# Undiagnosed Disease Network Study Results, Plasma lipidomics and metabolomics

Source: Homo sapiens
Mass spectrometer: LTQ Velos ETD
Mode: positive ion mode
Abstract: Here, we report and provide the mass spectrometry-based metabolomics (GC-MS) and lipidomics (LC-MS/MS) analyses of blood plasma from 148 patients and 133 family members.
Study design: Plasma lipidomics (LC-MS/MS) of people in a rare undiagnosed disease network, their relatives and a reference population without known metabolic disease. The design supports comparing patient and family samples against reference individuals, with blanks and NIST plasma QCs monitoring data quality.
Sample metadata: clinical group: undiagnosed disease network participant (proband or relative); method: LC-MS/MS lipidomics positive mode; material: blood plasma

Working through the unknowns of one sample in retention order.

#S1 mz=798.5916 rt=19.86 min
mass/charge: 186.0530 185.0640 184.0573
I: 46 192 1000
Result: Best ion formula, uncertain: C45H83NO8P+. The selected precursor is its M+2 isotope peak.

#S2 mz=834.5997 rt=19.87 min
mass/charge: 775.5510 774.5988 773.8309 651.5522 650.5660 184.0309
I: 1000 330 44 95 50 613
assignment: [C45H78NO7P+•] - - [C47H71O+] - -
Result: Ion C48H85NO8P+, likely [M+H]+ of C48H84NO8P; structure open.

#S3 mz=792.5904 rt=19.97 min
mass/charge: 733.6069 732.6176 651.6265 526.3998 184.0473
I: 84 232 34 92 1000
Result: Best ion formula, uncertain: C46H83NO7P+. Much of the strong signal is not assigned to this ion.

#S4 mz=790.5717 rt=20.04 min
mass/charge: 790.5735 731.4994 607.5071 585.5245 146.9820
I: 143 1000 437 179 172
assignment: [C44H82NNaO7P+ (precursor)] [C41H73NaO7P+ loss of C3H9N] - - [C2H5NaO4P+]
Result: Ion C44H82NNaO7P+, likely [M+Na]+ of C44H82NO7P; structure open. Class: Glycerophospholipids.

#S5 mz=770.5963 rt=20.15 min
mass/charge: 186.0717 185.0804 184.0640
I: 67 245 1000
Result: Best ion formula, uncertain: C44H83NO7P+. The selected precursor is its M+2 isotope peak.

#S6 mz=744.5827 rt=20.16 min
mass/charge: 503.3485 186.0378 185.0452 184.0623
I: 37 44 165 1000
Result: Best ion formula, uncertain: C42H81NO7P+. The selected precursor is its M+2 isotope peak.

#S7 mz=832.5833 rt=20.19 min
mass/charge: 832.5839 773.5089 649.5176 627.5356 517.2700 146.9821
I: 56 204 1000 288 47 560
assignment: [C46H84NNaO8P+ (precursor)] [C43H75NaO8P+ loss of C3H9N] - [C41H71O4+] [C27H43NaO6P+] [C2H5NaO4P+]
Result: A weak lead: PC 38:4, C46H84NO8P, [M+Na]+.

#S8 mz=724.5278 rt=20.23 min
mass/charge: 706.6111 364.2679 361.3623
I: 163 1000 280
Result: Best ion formula, uncertain: C41H75NO7P+.

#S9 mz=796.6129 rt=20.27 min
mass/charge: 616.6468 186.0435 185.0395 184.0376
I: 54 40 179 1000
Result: A weak lead: PC O-38:5, C46H84NO7P, [M+H]+. The selected precursor is its M+2 isotope peak.

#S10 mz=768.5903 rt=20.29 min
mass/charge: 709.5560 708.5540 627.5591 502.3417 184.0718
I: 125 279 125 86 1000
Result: Best ion formula, uncertain: C44H83NO7P+.

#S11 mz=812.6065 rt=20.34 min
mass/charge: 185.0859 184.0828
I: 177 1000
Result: Best ion formula, uncertain: C46H85NO8P+. The selected precursor is its M+2 isotope peak.

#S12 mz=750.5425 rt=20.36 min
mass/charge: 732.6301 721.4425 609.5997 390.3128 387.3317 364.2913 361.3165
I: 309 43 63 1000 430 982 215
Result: Best ion formula, uncertain: C43H77NO7P+. A better scan would help confirm this.

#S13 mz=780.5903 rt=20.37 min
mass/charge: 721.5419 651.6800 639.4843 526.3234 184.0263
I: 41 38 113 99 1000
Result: Best ion formula, uncertain: C45H83NO7P+. Much of the strong signal is not assigned to this ion.

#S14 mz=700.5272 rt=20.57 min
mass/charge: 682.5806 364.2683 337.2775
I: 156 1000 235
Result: The ion is C39H75NO7P+. A better scan would help confirm this.

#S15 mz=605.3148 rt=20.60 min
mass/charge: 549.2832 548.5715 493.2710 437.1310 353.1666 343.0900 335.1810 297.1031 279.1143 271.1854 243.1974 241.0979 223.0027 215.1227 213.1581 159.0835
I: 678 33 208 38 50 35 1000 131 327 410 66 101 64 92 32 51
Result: The ion is C33H51O6P2+. A better scan would help confirm this. Much of the strong signal is not assigned to this ion.

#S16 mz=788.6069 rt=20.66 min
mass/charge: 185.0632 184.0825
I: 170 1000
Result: Best ion formula, uncertain: C44H85NO8P+. The selected precursor is its M+2 isotope peak.

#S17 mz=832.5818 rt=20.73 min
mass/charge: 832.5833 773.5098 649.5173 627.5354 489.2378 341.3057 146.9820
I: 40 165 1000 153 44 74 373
assignment: [C46H84NNaO8P+ (precursor)] [C43H75NaO8P+ loss of C3H9N] - - [C25H39NaO6P+] [C21H41O3+] [C2H5NaO4P+]
Result: A weak lead: PC 38:4, C46H84NO8P, [M+Na]+.

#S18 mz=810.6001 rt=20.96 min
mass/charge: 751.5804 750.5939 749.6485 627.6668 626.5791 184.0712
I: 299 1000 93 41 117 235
assignment: - [C45H83O6P+•] - - - -
Result: Ion C46H85NO8P+, likely [M+H]+ of C46H84NO8P; structure open. Class: Glycerophospholipids.

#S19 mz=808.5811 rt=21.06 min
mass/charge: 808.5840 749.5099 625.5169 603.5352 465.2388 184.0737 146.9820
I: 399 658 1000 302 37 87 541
assignment: [C44H84NNaO8P+ (precursor)] [C41H75NaO8P+ loss of C3H9N] - - - - [C2H5NaO4P+]
Result: Best ion formula, uncertain: C44H84NNaO8P+. Class: Glycerophospholipids.

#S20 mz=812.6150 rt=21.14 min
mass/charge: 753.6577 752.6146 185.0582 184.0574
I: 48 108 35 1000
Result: The ion is C46H87NO8P+. A better scan would help confirm this.

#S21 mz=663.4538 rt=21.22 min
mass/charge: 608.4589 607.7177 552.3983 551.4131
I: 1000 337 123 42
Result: The ion is C42H64O4P+. A better scan would help confirm this. Much of the strong signal is not assigned to this ion.

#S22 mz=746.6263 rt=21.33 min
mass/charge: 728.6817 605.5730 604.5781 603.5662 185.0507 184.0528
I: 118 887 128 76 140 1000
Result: Best ion formula, uncertain: C42H86N2O6P+. The selected precursor is its M+1 isotope peak.

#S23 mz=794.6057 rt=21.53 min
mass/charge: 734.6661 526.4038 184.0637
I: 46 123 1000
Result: Best ion formula, uncertain: C46H85NO7P+.

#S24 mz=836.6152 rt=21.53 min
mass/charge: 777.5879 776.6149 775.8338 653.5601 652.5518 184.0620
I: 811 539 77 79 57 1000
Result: Best ion formula, uncertain: C48H87NO8P+. A better scan would help confirm this.

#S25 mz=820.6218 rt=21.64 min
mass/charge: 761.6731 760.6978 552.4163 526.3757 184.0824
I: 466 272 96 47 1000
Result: Best ion formula, uncertain: C48H87NO7P+. A better scan would help confirm this.
